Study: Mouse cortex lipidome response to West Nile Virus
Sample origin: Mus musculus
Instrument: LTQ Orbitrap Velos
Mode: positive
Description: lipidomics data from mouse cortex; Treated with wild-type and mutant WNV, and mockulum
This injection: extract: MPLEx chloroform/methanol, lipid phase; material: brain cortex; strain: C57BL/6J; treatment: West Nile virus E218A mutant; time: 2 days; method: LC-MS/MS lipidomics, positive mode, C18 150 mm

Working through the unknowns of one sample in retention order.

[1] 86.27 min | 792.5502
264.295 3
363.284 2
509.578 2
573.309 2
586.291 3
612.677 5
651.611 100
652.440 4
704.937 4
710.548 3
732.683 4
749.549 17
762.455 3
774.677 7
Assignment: Best ion formula, uncertain: C45H79NO8P+. A better scan would help confirm this. Some main peaks are unassigned, so the spectrum may be mixed.

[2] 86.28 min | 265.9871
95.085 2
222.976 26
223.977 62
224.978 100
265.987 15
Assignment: Reads as inorganic or metal-containing ion.

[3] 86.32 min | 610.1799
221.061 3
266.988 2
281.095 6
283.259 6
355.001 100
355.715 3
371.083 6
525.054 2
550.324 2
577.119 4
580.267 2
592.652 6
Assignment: Reads as siloxane background ion. A better scan would help confirm this.

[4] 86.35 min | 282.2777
95.085 10 C7H11+
97.101 16 C7H13+
100.075 7 C5H10NO+
109.101 10 C8H13+
111.080 6 C7H11O+
111.117 11 C8H15+
114.091 12 C6H12NO+
121.101 9 C9H13+
123.116 6 C9H15+
125.096 6 C8H13O+
128.107 10 C7H14NO+
135.116 14 C10H15+
139.111 5 C9H15O+
142.122 7 C8H16NO+
149.132 12 C11H17+
156.138 5 C9H18NO+
163.148 8
177.163 6
191.179 5
247.241 38 C18H31+ loss of H2O + NH3
265.252 34 C18H33O+ loss of NH3
282.278 100 C18H36NO+ (precursor)
Assignment: A weak lead: FA 18:1 amide, C18H35NO, [M+H]+.

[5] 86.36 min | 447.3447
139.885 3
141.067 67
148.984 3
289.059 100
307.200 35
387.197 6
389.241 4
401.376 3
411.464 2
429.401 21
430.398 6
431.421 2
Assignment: Best ion formula, uncertain: C28H47O4+. A better scan would help confirm this. Some main peaks are unassigned, so the spectrum may be mixed.

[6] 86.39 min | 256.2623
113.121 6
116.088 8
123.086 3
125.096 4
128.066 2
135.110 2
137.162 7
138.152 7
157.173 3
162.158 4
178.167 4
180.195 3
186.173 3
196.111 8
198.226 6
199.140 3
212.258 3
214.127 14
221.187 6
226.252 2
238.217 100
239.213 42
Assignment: Best ion formula, uncertain: C16H34NO+.

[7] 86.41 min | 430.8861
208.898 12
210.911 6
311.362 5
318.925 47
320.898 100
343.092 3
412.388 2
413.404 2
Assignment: Reads as inorganic or metal-containing ion. A better scan would help confirm this.

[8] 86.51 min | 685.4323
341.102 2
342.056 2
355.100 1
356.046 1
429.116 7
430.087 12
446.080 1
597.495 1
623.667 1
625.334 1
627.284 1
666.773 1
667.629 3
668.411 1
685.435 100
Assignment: Ion formula C42H63NaO4P+; adduct and structure open. Another ion of the same compound would help confirm this.

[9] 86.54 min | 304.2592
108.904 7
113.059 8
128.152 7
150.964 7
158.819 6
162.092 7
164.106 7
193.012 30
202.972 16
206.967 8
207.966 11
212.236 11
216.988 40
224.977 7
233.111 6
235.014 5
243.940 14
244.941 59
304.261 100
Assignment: Ion formula C18H35NNaO+; adduct and structure open. Another ion of the same compound would help confirm this.

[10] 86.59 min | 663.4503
439.202 15 C26H32O4P+
495.264 100 C30H40O4P+
551.327 68 C34H48O4P+
607.389 18 C38H56O4P+ loss of C4H8
Assignment: [M+H]+ of C42H63O4P, probably Tris(2,4-di-tert-butylphenyl)phosphate, CC(C)(C)c1ccc(OP(=O)(Oc2ccc(C(C)(C)C)cc2C(C)(C)C)Oc2ccc(C(C)(C)C)cc2C(C)(C)C)c(C(C)(C)C)c1. Likely class: Organic phosphoric acids and derivatives.
Ranked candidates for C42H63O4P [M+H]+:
0.80 Tris(2,4-di-tert-butylphenyl)phosphate, CC(C)(C)c1ccc(OP(=O)(Oc2ccc(C(C)(C)C)cc2C(C)(C)C)Oc2ccc(C(C)(C)C)cc2C(C)(C)C)c(C(C)(C)C)c1
0.04 tris(3,5-ditert-butylphenyl) phosphate, CC(C)(C)c1cc(OP(=O)(Oc2cc(C(C)(C)C)cc(C(C)(C)C)c2)Oc2cc(C(C)(C)C)cc(C(C)(C)C)c2)cc(C(C)(C)C)c1
0.16 other

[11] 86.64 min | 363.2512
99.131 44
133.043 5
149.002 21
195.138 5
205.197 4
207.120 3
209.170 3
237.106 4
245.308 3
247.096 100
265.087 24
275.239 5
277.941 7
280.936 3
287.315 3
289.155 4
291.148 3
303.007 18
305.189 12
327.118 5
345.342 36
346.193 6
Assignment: Ion formula C22H35O4+; adduct and structure open. A better scan would help confirm this. Some main peaks are unassigned, so the spectrum may be mixed.

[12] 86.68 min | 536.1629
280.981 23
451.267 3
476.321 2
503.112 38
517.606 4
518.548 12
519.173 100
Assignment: Reads as siloxane background ion. A better scan would help confirm this.

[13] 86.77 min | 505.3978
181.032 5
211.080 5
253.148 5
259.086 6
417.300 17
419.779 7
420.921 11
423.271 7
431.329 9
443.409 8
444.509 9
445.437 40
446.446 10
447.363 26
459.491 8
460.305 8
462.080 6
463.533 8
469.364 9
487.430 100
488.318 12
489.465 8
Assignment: Best ion formula, uncertain: C30H53N2O4+. A better scan would help confirm this. Some main peaks are unassigned, so the spectrum may be mixed.

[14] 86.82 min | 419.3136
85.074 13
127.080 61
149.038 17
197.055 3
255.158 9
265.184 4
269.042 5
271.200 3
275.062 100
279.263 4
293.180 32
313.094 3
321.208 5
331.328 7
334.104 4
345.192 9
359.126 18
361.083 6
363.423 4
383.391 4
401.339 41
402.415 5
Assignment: Best ion formula, uncertain: C26H43O4+. A better scan would help confirm this. Some main peaks are unassigned, so the spectrum may be mixed.

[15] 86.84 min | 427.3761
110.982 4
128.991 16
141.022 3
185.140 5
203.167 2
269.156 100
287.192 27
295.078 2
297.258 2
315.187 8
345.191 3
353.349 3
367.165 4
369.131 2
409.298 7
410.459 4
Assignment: Ion formula C26H51O4+; adduct and structure open. A better scan would help confirm this. Some main peaks are unassigned, so the spectrum may be mixed.

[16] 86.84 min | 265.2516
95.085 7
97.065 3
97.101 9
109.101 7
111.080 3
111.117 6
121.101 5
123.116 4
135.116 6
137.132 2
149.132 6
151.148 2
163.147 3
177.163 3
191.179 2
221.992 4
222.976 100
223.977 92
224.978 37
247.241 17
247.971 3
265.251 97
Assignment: Ion formula C18H33O+; adduct and structure open. Some main peaks are unassigned, so the spectrum may be mixed.

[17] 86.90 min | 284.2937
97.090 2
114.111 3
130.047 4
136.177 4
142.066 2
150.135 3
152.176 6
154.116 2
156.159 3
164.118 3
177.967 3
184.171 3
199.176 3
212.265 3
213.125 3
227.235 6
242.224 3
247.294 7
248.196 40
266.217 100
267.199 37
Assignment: Best ion formula, uncertain: C18H38NO+. A better scan would help confirm this.

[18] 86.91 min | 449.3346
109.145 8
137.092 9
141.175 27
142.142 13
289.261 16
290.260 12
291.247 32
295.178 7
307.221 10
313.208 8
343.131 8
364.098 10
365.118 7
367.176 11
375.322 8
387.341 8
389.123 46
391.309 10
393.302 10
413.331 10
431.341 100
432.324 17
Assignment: Best ion formula, uncertain: C26H45N2O4+. A better scan would help confirm this.

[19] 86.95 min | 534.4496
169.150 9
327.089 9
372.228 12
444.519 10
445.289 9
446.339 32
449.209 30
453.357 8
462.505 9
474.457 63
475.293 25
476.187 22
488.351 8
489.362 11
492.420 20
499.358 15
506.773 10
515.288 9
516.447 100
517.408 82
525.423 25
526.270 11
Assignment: Best ion formula, uncertain: C33H60NO4+.

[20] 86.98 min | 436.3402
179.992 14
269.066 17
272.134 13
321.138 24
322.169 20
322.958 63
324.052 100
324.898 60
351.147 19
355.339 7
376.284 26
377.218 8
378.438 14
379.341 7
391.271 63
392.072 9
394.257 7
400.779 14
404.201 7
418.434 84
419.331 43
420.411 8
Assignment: Best ion formula, uncertain: C26H46NO4+. Some main peaks are unassigned, so the spectrum may be mixed.

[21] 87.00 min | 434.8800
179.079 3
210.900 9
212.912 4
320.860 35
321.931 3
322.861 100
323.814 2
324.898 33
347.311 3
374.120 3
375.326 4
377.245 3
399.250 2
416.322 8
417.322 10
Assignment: Reads as inorganic or metal-containing ion. A better scan would help confirm this.

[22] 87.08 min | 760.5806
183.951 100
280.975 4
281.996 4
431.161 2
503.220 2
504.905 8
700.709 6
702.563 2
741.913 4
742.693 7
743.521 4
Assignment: Ion formula C42H83NO8P+; adduct and structure open. A better scan would help confirm this. Some main peaks are unassigned, so the spectrum may be mixed.
